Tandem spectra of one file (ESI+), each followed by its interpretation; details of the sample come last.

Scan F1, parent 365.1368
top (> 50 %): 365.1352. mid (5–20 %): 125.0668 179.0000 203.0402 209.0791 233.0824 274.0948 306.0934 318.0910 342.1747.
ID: The ion is C20H22NaO5+. Another ion of the same compound would help confirm this. RT 0.9 min.

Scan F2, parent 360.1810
top (> 50 %): 163.0765 [C10H11O2+]. mid (5–20 %): 105.0323 [C7H5O+] 158.0872 164.0817 165.0792 172.0985 [C8H14NO3+] 181.0781 194.0951 [C14H12N+] 304.1173 [C16H18NO5+] 343.1537 [C20H23O5+].
ID: Ion formula probably C20H26NO5+. Estimated probability 0.54. RT 0.9 min.

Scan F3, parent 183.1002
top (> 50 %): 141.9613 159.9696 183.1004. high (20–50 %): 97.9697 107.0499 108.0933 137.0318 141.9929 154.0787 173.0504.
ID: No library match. Formula: undetermined. RT 1.0 min.

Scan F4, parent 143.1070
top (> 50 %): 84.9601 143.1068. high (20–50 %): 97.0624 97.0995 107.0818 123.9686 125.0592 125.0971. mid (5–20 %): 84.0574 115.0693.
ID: The ion is C8H15O2+. Much of the strong signal is not assigned to this ion. RT 1.0 min.

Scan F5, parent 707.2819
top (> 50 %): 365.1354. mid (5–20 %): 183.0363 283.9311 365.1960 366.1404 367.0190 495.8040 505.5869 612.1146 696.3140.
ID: Ion formula probably C40H44NaO10+. Another ion of the same compound would help confirm this. RT 1.0 min.

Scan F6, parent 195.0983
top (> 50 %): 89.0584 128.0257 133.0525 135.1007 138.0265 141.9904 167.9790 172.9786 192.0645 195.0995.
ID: Ion formula probably C9H16NaO3+. Another ion of the same compound would help confirm this. Much of the strong signal is not assigned to this ion. RT 1.0 min.

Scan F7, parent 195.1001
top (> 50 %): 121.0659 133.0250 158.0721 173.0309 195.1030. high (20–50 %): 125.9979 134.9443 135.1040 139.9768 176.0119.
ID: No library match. Formula: undetermined. By mass alone: 121.0659 C8H9O+. RT 1.1 min.

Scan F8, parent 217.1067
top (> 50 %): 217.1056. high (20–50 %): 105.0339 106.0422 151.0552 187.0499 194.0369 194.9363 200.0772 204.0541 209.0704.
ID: Ion formula probably C10H17O5+. Another ion of the same compound would help confirm this. Much of the strong signal is not assigned to this ion. RT 1.1 min.

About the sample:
Organism: Homo sapiens
Mass spectrometer: maXis (Bruker Daltonics maXis series)
Preparation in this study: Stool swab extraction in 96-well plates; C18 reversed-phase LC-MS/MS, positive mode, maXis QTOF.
Material: human stool
Study: High/Low Biomass Swab/Extraction Study - C18-LC-MS/MS - Positive polarity
